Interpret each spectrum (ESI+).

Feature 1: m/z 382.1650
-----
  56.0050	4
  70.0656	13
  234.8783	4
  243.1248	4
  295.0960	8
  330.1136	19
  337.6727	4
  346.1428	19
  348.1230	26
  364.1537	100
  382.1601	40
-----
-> Best ion formula, uncertain: C22H24NO5+. (p = 0.51). RT = 1.9 min.
Peak formulas, by exact mass: 70.0656 = C4H8N+ | 243.1248 = C12H19O5+ | 295.0960 = C18H15O4+ loss of C4H9NO | 330.1136 = C21H16NO3+ loss of CH8O2 | 346.1428 = C22H20NO3+ loss of 2 H2O | 348.1230 = C21H18NO4+ loss of CH6O | 364.1537 = C22H22NO4+ loss of H2O

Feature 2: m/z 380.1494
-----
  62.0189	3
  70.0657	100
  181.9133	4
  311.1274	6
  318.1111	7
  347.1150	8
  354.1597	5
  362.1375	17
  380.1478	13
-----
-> Best ion formula, uncertain: C22H22NO5+. (p = 0.53). RT = 1.9 min.
Peak formulas, by exact mass: 70.0657 = C4H8N+ | 311.1274 = C19H19O4+ loss of C3H3NO | 318.1111 = C20H16NO3+ loss of C2H6O2 | 362.1375 = C22H20NO4+ loss of H2O | 380.1478 = C22H22NO5+ precursor

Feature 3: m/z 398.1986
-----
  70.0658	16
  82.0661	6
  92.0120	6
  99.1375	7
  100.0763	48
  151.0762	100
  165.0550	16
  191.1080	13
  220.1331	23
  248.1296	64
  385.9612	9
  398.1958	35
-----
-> Best ion formula, uncertain: C23H28NO5+. A better scan would help confirm this. (p = 0.70). RT = 2.0 min.
Peak formulas, by exact mass: 70.0658 = C4H8N+ | 82.0661 = C5H8N+ | 100.0763 = C5H10NO+ | 151.0762 = C9H11O2+ | 165.0550 = C9H9O3+ | 191.1080 = C12H15O2+ | 220.1331 = C13H18NO2+ | 248.1296 = C14H18NO3+ | 398.1958 = C23H28NO5+ precursor
Structure candidates for C23H27NO5 [M+H]+, most likely first: COc1cccc(C(=O)OCC(=O)N2CCC(Cc3ccccc3)CC2)c1OC, p=0.07 | COc1ccc(C(=O)N2CCc3c(c4c(c(OC)c3OC)CCC4)C2)cc1OC, p=0.03 | not listed, p=0.90

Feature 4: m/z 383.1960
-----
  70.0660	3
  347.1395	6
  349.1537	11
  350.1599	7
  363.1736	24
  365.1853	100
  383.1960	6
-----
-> Best ion formula, uncertain: C22H27N2O4+. (p = 0.55). RT = 2.0 min.
Peak formulas, by exact mass: 349.1537 = C21H21N2O3+ loss of CH6O | 365.1853 = C22H25N2O3+ loss of H2O | 383.1960 = C22H27N2O4+ precursor

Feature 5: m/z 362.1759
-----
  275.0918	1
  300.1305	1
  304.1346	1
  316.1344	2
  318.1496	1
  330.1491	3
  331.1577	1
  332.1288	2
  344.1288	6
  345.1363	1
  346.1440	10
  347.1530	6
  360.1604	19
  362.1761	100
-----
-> Likely formula C23H23NO3 ([M+H]+, ion C23H24NO3+). RT = 2.1 min

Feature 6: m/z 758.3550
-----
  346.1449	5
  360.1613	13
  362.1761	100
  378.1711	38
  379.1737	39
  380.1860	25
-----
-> Tentative formulas, best first: C43H52NO11+ (score 0.14, explains 92%). RT = 2.1 min

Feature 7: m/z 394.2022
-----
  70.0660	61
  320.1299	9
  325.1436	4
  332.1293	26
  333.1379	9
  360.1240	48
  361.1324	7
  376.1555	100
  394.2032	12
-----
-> Composition C24H28NO4+; not identified further. RT = 2.1 min

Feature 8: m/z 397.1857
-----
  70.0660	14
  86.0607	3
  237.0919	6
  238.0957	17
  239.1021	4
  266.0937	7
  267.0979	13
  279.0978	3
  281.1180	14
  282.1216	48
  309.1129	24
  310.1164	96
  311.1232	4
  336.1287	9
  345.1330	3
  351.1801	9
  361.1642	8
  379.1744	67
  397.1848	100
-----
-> Composition C23H26NO5+; not identified further. The selected precursor is its M+1 isotope peak. RT = 2.1 min

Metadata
Mass spectrometer: LTQ Orbitrap
Preparation in this study: Pure compounds analysed on an LTQ Orbitrap in positive ionisation mode.
Run type: standard
Material: pure plant-derived natural compound
Method: LTQ Orbitrap, positive mode
Study: MSMS-Chooser-[PF021361-STds]
